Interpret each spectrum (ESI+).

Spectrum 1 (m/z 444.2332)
107.0845 (33)
109.1034 (42)
145.1017 (38)
163.0380 (999) "C9H7O3+"
164.0445 (114)
165.0467 (35)
187.1481 (602) "C14H19+"
188.1496 (84)
215.1469 (71)
Interpretation: C25H34NO6+; most likely C25H30O6 as [M+NH4]+. No structure assigned. RT 993 s.
Candidates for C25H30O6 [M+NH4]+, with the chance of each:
- C=C(C(=O)OC)C1CCC2(C)CCC=C(COC(=O)C=Cc3ccc(O)c(O)c3)C2C1 (in silico) 0.12
- none of these 0.88

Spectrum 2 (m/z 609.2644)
531.2286 (34) "C30H36NaO7+ (loss of C2H6O3)"
531.2863 (29)
550.2682 (25)
559.2941 (25)
591.2617 (147) "C32H40NaO9+ (loss of H2O)"
592.2582 (55)
609.2706 (999) "precursor"
Interpretation: Ion formula probably C32H42NaO10+. This scan alone may not settle the call. RT 1238 s.

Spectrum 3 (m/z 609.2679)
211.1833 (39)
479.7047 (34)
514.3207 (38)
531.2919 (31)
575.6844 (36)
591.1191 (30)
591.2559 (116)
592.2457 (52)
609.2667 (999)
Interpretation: Ion formula probably C32H42NaO10+. This scan alone may not settle the call. RT 1238 s.

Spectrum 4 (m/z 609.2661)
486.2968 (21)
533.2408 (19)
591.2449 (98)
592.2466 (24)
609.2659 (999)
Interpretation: Ion formula probably C32H42NaO10+. This scan alone may not settle the call. RT 1207 s.

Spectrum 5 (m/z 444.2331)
131.0869 (40) "C10H11+"
145.1004 (61) "C11H13+"
159.1163 (48) "C12H15+"
163.0391 (999) "C9H7O3+"
164.0421 (110)
187.1487 (847) "C14H19+"
188.1514 (129)
215.1432 (131) "C15H19O+"
216.1489 (31)
Interpretation: C25H34NO6+; most likely C25H30O6 as [M+NH4]+. No structure assigned. RT 997 s.
Candidates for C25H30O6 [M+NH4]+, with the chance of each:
- C=C(C(=O)OC)C1CCC2(C)CCC=C(COC(=O)C=Cc3ccc(O)c(O)c3)C2C1 (in silico) 0.12
- none of these 0.88

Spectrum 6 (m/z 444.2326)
131.0855 (60) "C10H11+"
145.0991 (69)
159.1166 (45) "C12H15+"
163.0383 (999) "C9H7O3+"
164.0406 (90)
187.1473 (951) "C14H19+"
188.1521 (127)
215.1416 (146) "C15H19O+"
Interpretation: C25H34NO6+; most likely C25H30O6 as [M+NH4]+. No structure assigned. RT 997 s.
Candidates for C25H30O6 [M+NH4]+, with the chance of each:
- C=C(C(=O)OC)C1CCC2(C)CCC=C(COC(=O)C=Cc3ccc(O)c(O)c3)C2C1 (in silico) 0.12
- none of these 0.88

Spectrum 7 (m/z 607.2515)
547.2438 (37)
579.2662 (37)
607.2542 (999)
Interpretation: Ion formula probably C32H40NaO10+. This scan alone may not settle the call. RT 1150 s.

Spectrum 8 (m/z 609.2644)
531.2356 (23)
591.2498 (100) "C32H40NaO9+ (loss of H2O)"
591.3377 (55)
592.2469 (34)
609.2708 (999) "precursor"
Interpretation: Ion formula probably C32H42NaO10+. This scan alone may not settle the call. RT 1207 s.

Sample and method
Organism or sample type: Eremophila ciliata
Mass spectrometer: micrOTOF-Q II
Run details: phylogenetic clade: h; material: leaf extract; setting: southwestern temperate
Study: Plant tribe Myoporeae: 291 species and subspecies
